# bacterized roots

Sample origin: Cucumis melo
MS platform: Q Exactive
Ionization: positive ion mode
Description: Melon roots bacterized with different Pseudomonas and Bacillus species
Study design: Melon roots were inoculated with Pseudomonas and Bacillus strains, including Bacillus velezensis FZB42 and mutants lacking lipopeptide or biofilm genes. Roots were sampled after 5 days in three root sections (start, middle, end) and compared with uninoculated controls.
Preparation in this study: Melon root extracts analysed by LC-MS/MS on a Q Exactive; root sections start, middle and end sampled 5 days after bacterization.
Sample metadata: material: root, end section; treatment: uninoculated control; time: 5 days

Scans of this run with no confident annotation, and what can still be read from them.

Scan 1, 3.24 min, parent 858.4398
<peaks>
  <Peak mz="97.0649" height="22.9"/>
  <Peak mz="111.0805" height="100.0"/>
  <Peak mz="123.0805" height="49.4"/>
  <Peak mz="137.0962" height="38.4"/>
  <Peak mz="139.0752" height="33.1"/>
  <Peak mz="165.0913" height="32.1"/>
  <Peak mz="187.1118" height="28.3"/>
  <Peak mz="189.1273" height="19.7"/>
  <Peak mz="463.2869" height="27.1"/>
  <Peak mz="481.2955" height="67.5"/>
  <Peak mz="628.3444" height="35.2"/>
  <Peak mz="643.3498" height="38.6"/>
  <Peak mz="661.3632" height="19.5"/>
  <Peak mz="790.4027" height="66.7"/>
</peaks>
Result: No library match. No confident formula. By mass alone: 165.0913 C10H13O2+, 137.0962 C9H13O+, 123.0805 C8H11O+, 111.0805 C7H11O+, 97.0649 C6H9O+.

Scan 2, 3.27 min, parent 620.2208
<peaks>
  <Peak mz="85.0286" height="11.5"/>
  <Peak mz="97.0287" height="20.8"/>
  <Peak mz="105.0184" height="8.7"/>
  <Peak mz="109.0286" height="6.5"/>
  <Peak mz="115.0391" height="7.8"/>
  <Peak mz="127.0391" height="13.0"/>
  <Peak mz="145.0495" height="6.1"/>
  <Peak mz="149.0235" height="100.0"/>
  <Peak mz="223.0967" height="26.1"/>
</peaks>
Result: Ion formula probably C26H38NO16+.
Peaks:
- 85.0286: C4H5O2+
- 97.0287: C5H5O2+
- 105.0184: C3H5O4+
- 109.0286: C6H5O2+
- 115.0391: C5H7O3+
- 127.0391: C6H7O3+
- 145.0495: C6H9O4+
- 149.0235: C8H5O3+
- 223.0967: C12H15O4+

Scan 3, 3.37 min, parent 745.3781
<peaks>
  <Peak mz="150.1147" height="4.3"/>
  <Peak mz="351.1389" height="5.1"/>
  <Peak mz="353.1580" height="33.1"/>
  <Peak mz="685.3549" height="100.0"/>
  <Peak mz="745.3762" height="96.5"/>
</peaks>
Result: [M+Na]+ of C38H58O13; a weak lead is CC(=O)OC(C)(C)C=CC(=O)C(C)(O)C1C(O)CC2(C)C3CC=C4C(CC(OC5OC(CO)C(O)C(O)C5O)C(O)C4(C)C)C3(C)C(=O)CC12C or something close to it. Likely class: Steroids and steroid derivatives.
Structure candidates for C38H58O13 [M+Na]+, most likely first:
- CC(=O)OC(C)(C)C=CC(=O)C(C)(O)C1C(O)CC2(C)C3CC=C4C(CC(OC5OC(CO)C(O)C(O)C5O)C(O)C4(C)C)C3(C)C(=O)CC12C: 0.37
- CC(=O)OC(C)(C)C=CC(=O)C(C)(O)C1C(O)CC2(C)C3CC=C4C(CC(O)C(OC5OC(CO)C(O)C(O)C5O)C4(C)C)C3(C)C(=O)CC12C (in silico): 0.04
- none of these: 0.59
Peaks:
- 351.1389: C25H19O2+
- 353.1580: C16H26NaO7+
- 685.3549: C36H54NaO11+ loss of C2H4O2
- 745.3762: C38H58NaO13+ (precursor)

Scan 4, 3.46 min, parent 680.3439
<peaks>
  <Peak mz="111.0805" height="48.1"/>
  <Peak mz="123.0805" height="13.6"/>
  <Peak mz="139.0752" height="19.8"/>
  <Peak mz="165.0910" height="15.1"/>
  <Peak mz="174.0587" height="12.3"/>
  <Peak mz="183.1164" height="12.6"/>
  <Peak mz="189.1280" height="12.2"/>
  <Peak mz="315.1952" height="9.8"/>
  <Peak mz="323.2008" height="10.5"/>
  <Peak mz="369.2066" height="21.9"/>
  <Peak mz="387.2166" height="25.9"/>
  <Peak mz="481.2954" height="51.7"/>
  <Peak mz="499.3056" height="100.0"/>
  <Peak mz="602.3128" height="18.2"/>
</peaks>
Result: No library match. Candidate ion formulas, none certain: C38H50NO10+ (96% of fragment height). Under C38H50NO10+: fragment formulas: 602.3128 C36H44NO7+, 499.3056 C30H43O6+, 481.2954 C30H41O5+, 387.2166 C23H31O5+, 369.2066 C23H29O4+, 323.2008 C22H27O2+, 315.1952 C20H27O3+, 189.1280 C13H17O+, 183.1164 C14H15+, 165.0910 C10H13O2+, 139.0752 C8H11O2+, 123.0805 C8H11O+, 111.0805 C7H11O+.

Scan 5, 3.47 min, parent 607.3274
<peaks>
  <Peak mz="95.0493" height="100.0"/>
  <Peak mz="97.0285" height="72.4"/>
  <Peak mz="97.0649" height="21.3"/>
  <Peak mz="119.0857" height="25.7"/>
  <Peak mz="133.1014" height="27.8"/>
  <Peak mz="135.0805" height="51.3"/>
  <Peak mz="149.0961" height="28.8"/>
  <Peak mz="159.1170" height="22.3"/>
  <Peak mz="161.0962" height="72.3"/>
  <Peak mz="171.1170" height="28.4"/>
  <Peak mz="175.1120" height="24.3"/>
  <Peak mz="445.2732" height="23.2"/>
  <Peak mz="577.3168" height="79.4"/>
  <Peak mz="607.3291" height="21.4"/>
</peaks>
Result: Ion formula probably C36H47O8+. This ion alone may not settle the call.
Peaks:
- 95.0493: C6H7O+
- 97.0285: C5H5O2+
- 97.0649: C6H9O+
- 119.0857: C9H11+
- 133.1014: C10H13+
- 135.0805: C9H11O+
- 149.0961: C10H13O+
- 159.1170: C12H15+
- 161.0962: C11H13O+
- 171.1170: C13H15+
- 175.1120: C12H15O+
- 445.2732: C30H37O3+
- 577.3168: C35H45O7+ loss of CH2O
- 607.3291: C36H47O8+ (precursor)

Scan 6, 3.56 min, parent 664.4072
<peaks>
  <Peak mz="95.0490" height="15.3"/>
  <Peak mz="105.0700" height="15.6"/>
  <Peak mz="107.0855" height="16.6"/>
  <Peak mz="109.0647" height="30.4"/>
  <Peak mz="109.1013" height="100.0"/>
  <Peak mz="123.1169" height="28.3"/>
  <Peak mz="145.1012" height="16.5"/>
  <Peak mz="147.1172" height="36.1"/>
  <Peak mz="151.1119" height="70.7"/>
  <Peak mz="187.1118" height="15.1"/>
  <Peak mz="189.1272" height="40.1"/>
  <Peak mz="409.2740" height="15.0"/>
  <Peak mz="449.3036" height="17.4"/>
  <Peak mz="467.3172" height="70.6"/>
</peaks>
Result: C36H58NO10+; most likely C36H54O10 as [M+NH4]+. No structure assigned.
Peaks:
- 95.0490: C6H7O+
- 105.0700: C8H9+
- 107.0855: C8H11+
- 109.0647: C7H9O+
- 109.1013: C8H13+
- 123.1169: C9H15+
- 145.1012: C11H13+
- 147.1172: C11H15+
- 151.1119: C10H15O+
- 187.1118: C13H15O+
- 189.1272: C13H17O+
- 409.2740: C27H37O3+
- 467.3172: C30H43O4+

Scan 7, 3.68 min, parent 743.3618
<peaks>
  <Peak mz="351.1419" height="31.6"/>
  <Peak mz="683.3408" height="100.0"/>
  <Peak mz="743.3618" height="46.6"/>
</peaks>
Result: [M+Na]+ of C38H56O13; probably Cucurbitacin B 2-O-beta-D-glucoside, CC(=O)OC(C)(C)C=CC(=O)C(C)(O)C1C(O)CC2(C)C3CC=C4C(CC(OC5OC(CO)C(O)C(O)C5O)C(=O)C4(C)C)C3(C)C(=O)CC12C or a near isomer. Likely class: Steroids and steroid derivatives.
Structure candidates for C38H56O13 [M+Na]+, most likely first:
- Cucurbitacin B 2-O-beta-D-glucoside, CC(=O)OC(C)(C)C=CC(=O)C(C)(O)C1C(O)CC2(C)C3CC=C4C(CC(OC5OC(CO)C(O)C(O)C5O)C(=O)C4(C)C)C3(C)C(=O)CC12C: 0.49
- CC(=O)OC(C)(C)C=CC(=O)C(C)(O)C1C(OC2OC(CO)C(O)C(O)C2O)CC2(C)C3CC=C4C(CC(O)C(=O)C4(C)C)C3(C)C(=O)CC12C: 0.05
- CC(=O)OC(C)(C)C=CC(=O)C(C)(O)C1C(O)CC2(C)C3CC=C4C(CC5OC6OC(CO)C(O)C(O)C6OC5(O)C4(C)C)C3(C)C(=O)CC12C: 0.05
- none of these: 0.41
Peaks:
- 351.1419: C16H24NaO7+
- 683.3408: C36H52NaO11+ loss of C2H4O2
- 743.3618: C38H56NaO13+ (precursor)

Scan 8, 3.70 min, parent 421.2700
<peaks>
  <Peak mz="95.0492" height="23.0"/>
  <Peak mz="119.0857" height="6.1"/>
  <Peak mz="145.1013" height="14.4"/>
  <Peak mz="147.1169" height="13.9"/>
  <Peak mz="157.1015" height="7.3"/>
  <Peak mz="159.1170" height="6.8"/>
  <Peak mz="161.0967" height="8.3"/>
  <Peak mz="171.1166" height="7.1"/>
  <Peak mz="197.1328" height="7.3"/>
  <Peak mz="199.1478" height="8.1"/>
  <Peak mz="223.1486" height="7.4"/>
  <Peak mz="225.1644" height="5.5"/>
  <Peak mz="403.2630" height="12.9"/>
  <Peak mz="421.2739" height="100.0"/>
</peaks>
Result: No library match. No confident formula. By mass alone: 171.1166 C13H15+, 159.1170 C12H15+, 157.1015 C12H13+, 147.1169 C11H15+, 145.1013 C11H13+, 119.0857 C9H11+, 95.0492 C6H7O+.

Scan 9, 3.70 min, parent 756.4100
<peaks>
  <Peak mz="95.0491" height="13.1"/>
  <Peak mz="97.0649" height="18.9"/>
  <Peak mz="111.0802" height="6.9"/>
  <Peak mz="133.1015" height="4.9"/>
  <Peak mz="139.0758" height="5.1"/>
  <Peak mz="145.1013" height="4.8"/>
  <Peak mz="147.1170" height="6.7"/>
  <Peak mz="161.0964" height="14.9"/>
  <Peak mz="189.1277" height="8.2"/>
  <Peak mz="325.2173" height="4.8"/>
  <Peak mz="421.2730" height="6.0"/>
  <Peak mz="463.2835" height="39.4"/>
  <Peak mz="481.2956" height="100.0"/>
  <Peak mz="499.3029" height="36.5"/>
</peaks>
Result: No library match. Candidate ion formulas, none certain: C43H59NNaO9+ (94% of fragment height). By mass alone: 147.1170 C11H15+, 139.0758 C8H11O2+, 111.0802 C7H11O+, 97.0649 C6H9O+, 95.0491 C6H7O+.

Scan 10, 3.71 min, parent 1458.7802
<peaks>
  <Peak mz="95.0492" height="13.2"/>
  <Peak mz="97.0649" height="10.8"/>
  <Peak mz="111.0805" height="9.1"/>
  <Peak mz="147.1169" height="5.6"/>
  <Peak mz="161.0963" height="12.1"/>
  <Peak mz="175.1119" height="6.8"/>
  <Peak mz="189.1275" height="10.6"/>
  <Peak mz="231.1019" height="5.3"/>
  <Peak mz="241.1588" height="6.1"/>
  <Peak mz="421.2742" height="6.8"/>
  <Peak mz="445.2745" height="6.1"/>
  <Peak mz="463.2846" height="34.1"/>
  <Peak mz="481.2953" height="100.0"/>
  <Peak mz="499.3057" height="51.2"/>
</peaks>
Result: [2M+NH4]+ of C38H56O13; a weak lead is Cucurbitacin B 2-O-beta-D-glucoside, CC(=O)OC(C)(C)C=CC(=O)C(C)(O)C1C(O)CC2(C)C3CC=C4C(CC(OC5OC(CO)C(O)C(O)C5O)C(=O)C4(C)C)C3(C)C(=O)CC12C or something close to it. Likely class: Steroids and steroid derivatives. This ion alone may not settle the call.
Peaks:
- 95.0492: C6H7O+
- 97.0649: C6H9O+
- 111.0805: C7H11O+
- 147.1169: C11H15+
- 161.0963: C11H13O+
- 175.1119: C12H15O+
- 189.1275: C13H17O+
- 231.1019: C14H15O3+
- 241.1588: C17H21O+
- 421.2742: C28H37O3+
- 445.2745: C30H37O3+
- 463.2846: C30H39O4+
- 481.2953: C30H41O5+
- 499.3057: C30H43O6+

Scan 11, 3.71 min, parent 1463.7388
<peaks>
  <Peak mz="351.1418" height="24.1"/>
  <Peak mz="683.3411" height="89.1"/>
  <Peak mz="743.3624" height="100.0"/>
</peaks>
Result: Ion formula probably C76H112NaO26+. Some main peaks are unassigned, so the spectrum may be mixed.

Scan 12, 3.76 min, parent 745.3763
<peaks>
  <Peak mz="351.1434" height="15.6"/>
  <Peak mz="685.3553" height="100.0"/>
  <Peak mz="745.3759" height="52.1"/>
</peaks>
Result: [M+Na]+ of C38H58O13; probably Arvenin II, CC(=O)OC(C)(C)CCC(=O)C(C)(O)C1C(O)CC2(C)C3CC=C4C(CC(OC5OC(CO)C(O)C(O)C5O)C(=O)C4(C)C)C3(C)C(=O)CC12C or a near isomer. Likely class: Steroids and steroid derivatives. This scan alone may not settle the call.
Structure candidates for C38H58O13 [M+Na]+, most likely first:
- Arvenin II, CC(=O)OC(C)(C)CCC(=O)C(C)(O)C1C(O)CC2(C)C3CC=C4C(CC(OC5OC(CO)C(O)C(O)C5O)C(=O)C4(C)C)C3(C)C(=O)CC12C: 0.37
- none of these: 0.63
Peaks:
- 351.1434: C18H23O7+
- 685.3553: C36H54NaO11+ loss of C2H4O2
- 745.3759: C38H58NaO13+ (precursor)

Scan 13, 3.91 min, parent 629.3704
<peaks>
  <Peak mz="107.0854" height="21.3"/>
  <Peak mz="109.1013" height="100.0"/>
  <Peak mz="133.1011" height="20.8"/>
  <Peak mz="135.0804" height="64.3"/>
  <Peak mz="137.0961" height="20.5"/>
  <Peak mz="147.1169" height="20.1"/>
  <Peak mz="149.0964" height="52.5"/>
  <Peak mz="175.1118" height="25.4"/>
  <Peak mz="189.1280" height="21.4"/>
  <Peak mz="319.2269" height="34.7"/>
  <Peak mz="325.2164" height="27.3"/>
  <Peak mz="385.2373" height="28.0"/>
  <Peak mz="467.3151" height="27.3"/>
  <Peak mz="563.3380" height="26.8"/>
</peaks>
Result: Ion formula probably C36H53O9+.
Peaks:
- 107.0854: C8H11+
- 109.1013: C8H13+
- 133.1011: C10H13+
- 135.0804: C9H11O+
- 137.0961: C9H13O+
- 147.1169: C11H15+
- 149.0964: C10H13O+
- 175.1118: C12H15O+
- 189.1280: C13H17O+
- 319.2269: C20H31O3+
- 325.2164: C22H29O2+
- 385.2373: C24H33O4+
- 467.3151: C30H43O4+
- 563.3380: C35H47O6+ loss of CH6O3

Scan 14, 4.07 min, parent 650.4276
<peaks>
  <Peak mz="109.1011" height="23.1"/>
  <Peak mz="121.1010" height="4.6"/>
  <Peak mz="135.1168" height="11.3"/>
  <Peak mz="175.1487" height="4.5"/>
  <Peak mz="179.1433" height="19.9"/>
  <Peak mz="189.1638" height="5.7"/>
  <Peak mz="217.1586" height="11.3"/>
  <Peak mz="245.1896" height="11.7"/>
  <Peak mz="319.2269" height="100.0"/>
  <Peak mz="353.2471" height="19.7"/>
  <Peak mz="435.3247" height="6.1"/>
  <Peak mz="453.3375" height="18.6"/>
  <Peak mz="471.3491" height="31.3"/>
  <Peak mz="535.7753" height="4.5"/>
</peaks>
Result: Ion formula probably C36H60NO9+.
Peaks:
- 109.1011: C8H13+
- 121.1010: C9H13+
- 135.1168: C10H15+
- 175.1487: C13H19+
- 179.1433: C12H19O+
- 189.1638: C14H21+
- 217.1586: C15H21O+
- 245.1896: C17H25O+
- 319.2269: C20H31O3+
- 353.2471: C24H33O2+
- 453.3375: C30H45O3+
- 471.3491: C33H45NO+•

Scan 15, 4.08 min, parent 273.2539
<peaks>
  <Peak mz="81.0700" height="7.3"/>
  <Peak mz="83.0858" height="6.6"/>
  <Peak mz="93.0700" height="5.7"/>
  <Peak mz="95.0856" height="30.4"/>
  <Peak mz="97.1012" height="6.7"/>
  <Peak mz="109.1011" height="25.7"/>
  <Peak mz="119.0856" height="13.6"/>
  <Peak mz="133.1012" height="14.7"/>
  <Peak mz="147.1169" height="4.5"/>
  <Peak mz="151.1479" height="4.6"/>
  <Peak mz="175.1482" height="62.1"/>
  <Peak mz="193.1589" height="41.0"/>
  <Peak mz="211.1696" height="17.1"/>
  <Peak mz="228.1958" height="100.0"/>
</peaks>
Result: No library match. Candidate ion formulas, none certain: C15H33N2O2+ (65% of fragment height). Mass differences fit C2H7N to 228.1958. By mass alone: 109.1011 C8H13+, 97.1012 C7H13+, 95.0856 C7H11+, 83.0858 C6H11+, 81.0700 C6H9+.

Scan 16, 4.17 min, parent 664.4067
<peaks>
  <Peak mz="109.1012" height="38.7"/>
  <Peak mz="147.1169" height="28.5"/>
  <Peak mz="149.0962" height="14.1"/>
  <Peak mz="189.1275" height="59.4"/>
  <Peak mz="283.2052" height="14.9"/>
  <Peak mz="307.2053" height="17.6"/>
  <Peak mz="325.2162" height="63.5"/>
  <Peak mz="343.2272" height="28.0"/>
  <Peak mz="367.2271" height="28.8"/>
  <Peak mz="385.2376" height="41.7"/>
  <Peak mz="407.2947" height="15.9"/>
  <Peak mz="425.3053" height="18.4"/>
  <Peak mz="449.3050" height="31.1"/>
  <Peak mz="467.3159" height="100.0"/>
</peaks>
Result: C36H58NO10+; most likely C36H54O10 as [M+NH4]+. No structure assigned. Likely class: Steroids and steroid derivatives.
Structure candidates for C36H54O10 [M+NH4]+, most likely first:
- CC(C)=CC1CC(C)(O)C2C(CC3(C)C4CC=C5C(CC(OC6OC(CO)C(O)C(O)C6O)C(=O)C5(C)C)C4(C)C(=O)CC23C)O1 (in silico): 0.12
- none of these: 0.88
Peaks:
- 109.1012: C8H13+
- 147.1169: C11H15+
- 149.0962: C10H13O+
- 189.1275: C13H17O+
- 283.2052: C20H27O+
- 307.2053: C22H27O+
- 325.2162: C22H29O2+
- 343.2272: C22H31O3+
- 367.2271: C24H31O3+
- 385.2376: C24H33O4+
- 407.2947: C28H39O2+
- 425.3053: C28H41O3+
- 467.3159: C30H43O4+

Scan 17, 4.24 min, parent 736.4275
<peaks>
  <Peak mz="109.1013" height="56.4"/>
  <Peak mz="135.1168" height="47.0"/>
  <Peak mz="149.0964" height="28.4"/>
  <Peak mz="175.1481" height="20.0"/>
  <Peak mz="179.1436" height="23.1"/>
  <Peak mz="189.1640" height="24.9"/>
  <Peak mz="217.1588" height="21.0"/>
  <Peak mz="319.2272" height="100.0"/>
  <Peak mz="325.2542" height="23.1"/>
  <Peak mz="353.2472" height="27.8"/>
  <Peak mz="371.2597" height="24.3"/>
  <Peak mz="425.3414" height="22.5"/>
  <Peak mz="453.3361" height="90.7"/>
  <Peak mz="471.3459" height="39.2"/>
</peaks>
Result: C39H62NO12+; most likely C39H58O12 as [M+NH4]+. No structure assigned.
Peaks:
- 109.1013: C8H13+
- 135.1168: C10H15+
- 149.0964: C10H13O+
- 175.1481: C13H19+
- 179.1436: C12H19O+
- 189.1640: C14H21+
- 217.1588: C15H21O+
- 319.2272: C20H31O3+
- 353.2472: C24H33O2+
- 371.2597: C24H35O3+
- 425.3414: C29H45O2+
- 453.3361: C30H45O3+
- 471.3459: C30H47O4+

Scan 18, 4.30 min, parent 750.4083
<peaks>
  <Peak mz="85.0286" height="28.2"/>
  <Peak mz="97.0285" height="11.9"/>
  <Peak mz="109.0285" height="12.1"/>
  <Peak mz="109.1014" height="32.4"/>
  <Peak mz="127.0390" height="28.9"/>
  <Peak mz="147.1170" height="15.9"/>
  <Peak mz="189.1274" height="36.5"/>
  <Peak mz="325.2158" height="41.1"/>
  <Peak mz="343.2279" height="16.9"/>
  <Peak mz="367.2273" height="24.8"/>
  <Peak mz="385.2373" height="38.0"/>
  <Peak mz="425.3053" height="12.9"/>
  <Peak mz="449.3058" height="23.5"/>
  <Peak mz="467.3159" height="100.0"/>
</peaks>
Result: C39H60NO13+; most likely C39H56O13 as [M+NH4]+. No structure assigned.
Structure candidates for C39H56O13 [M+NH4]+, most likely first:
- CC(C)=CC1CC(C)(O)C2C(CC3(C)C4CC=C5C(CC(OC6OC(COC(=O)CC(=O)O)C(O)C(O)C6O)C(=O)C5(C)C)C4(C)C(=O)CC23C)O1 (in silico): 0.17
- none of these: 0.83
Peaks:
- 85.0286: C4H5O2+
- 97.0285: C5H5O2+
- 109.0285: C6H5O2+
- 109.1014: C8H13+
- 127.0390: C6H7O3+
- 147.1170: C11H15+
- 189.1274: C13H17O+
- 325.2158: C22H29O2+
- 343.2279: C22H31O3+
- 367.2273: C24H31O3+
- 385.2373: C24H33O4+
- 425.3053: C28H41O3+
- 449.3058: C30H41O3+
- 467.3159: C30H43O4+

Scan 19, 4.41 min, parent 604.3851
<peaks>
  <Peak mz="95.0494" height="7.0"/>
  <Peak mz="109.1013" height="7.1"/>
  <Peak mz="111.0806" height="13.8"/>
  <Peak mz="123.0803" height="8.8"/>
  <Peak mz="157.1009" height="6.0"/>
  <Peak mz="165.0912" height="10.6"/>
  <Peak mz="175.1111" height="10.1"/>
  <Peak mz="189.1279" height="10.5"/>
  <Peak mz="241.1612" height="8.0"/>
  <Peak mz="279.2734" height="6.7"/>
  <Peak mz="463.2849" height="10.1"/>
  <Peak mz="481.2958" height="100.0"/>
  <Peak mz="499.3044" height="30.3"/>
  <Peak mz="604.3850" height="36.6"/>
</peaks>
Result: The ion is C34H54NO8+.

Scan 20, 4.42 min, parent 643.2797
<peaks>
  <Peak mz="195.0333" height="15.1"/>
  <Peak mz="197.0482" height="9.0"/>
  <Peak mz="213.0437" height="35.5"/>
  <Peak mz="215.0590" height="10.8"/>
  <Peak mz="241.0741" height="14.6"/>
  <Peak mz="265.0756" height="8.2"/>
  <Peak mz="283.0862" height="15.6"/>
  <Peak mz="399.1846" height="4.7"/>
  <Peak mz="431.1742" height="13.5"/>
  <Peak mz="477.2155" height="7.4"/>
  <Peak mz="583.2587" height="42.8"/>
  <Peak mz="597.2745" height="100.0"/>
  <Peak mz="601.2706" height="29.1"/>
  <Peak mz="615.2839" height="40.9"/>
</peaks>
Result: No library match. No confident formula. Mass differences fit CO to 615.2839, CH2O2 to 597.2745, C2H4O2 to 583.2587.

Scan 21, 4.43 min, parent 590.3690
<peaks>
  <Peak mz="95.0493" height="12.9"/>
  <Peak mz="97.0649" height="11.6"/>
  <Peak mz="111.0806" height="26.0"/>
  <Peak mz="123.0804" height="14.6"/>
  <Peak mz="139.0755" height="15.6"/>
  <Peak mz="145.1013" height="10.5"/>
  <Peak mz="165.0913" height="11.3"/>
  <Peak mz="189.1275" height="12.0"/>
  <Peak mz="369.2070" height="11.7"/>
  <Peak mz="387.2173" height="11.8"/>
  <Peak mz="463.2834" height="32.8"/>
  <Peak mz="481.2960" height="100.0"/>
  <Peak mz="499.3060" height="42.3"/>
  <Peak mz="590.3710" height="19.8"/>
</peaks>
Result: [M+NH4]+ of C33H48O8; best candidate, uncertain: CCC(=O)OC(C)(C)C=CC(=O)C(C)(O)C1C(O)CC2(C)C3CC=C4C(CC(O)C(=O)C4(C)C)C3(C)C(=O)CC12C. Likely class: Steroids and steroid derivatives.
Structure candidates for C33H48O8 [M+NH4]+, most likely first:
- CCC(=O)OC(C)(C)C=CC(=O)C(C)(O)C1C(O)CC2(C)C3CC=C4C(CC(O)C(=O)C4(C)C)C3(C)C(=O)CC12C: 0.62
- none of these: 0.38
Peaks:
- 95.0493: C6H7O+
- 97.0649: C6H9O+
- 111.0806: C7H11O+
- 123.0804: C8H11O+
- 139.0755: C8H11O2+
- 145.1013: C11H13+
- 165.0913: C10H13O2+
- 189.1275: C13H17O+
- 369.2070: C23H29O4+
- 387.2173: C23H31O5+
- 463.2834: C30H39O4+
- 481.2960: C30H41O5+
- 499.3060: C30H43O6+ loss of C3H9NO2
- 590.3710: C33H52NO8+ (precursor)

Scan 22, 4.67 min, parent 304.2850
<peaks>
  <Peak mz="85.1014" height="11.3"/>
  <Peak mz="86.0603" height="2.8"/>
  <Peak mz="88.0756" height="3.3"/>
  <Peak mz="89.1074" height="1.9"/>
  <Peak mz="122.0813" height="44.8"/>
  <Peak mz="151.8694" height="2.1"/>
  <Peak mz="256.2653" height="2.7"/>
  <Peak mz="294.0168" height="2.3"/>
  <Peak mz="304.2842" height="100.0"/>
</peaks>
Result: [M+H]+ of C17H37NO3; a weak lead is N,N-bis(2-hydroxyethyl)tridecan-1-amine oxide, CCCCCCCCCCCCC[N+]([O-])(CCO)CCO or something close to it. Likely class: Organonitrogen compounds.
Structure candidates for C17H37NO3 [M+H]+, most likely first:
- N,N-bis(2-hydroxyethyl)tridecan-1-amine oxide, CCCCCCCCCCCCC[N+]([O-])(CCO)CCO: 0.63
- none of these: 0.37
Peaks:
- 85.1014: C6H13+
- 86.0603: C4H8NO+
- 88.0756: C4H10NO+
- 122.0813: C4H12NO3+
- 304.2842: C17H38NO3+ (precursor)

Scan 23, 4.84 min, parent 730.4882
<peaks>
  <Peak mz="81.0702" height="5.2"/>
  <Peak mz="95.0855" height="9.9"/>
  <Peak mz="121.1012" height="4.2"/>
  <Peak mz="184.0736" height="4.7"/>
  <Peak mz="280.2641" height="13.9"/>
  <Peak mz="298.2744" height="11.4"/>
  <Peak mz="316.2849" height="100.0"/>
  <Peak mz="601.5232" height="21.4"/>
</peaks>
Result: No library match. No confident formula. By mass alone: 95.0855 C7H11+, 81.0702 C6H9+.

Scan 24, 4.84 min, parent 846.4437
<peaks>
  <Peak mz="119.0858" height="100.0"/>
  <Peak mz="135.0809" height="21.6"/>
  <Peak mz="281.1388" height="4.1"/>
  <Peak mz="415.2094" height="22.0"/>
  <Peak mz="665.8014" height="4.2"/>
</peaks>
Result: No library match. No confident formula. By mass alone: 135.0809 C9H11O+, 119.0858 C9H11+.

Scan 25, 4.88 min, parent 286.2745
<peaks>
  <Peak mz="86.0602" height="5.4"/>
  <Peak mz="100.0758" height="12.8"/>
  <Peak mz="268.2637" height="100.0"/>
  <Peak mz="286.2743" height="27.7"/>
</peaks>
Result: C17H36NO2+; most likely C17H35NO2 as [M+H]+. No structure assigned.
Peaks:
- 86.0602: C4H8NO+
- 100.0758: C5H10NO+
- 268.2637: C17H34NO+ loss of H2O
- 286.2743: C17H36NO2+ (precursor)

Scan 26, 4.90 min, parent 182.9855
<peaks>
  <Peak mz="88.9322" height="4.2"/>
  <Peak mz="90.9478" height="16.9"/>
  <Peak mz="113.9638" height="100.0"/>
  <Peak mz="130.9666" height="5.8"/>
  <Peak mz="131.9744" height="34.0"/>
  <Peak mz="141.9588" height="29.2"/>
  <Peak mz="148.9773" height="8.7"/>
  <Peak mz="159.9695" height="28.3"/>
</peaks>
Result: Reads as inorganic or metal-containing ion.

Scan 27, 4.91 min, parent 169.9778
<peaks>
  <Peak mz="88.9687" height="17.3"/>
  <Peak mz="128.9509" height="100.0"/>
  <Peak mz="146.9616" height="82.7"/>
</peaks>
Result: Reads as inorganic or metal-containing ion.

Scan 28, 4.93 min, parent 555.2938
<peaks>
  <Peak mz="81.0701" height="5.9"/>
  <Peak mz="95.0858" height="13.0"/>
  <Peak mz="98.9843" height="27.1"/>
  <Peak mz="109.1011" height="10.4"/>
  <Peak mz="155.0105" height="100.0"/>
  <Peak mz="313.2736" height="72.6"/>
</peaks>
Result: Likely the lipid LPI 16:0 (C25H49O12P, [M+H-H2O]+).
Peaks:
- 81.0701: C6H9+
- 95.0858: C7H11+
- 98.9843: H4O4P+
- 109.1011: C8H13+
- 155.0105: C3H8O5P+
- 313.2736: C19H37O3+

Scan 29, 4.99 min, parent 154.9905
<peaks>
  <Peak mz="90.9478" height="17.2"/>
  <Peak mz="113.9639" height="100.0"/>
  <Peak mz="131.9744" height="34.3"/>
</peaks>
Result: Reads as inorganic or metal-containing ion.
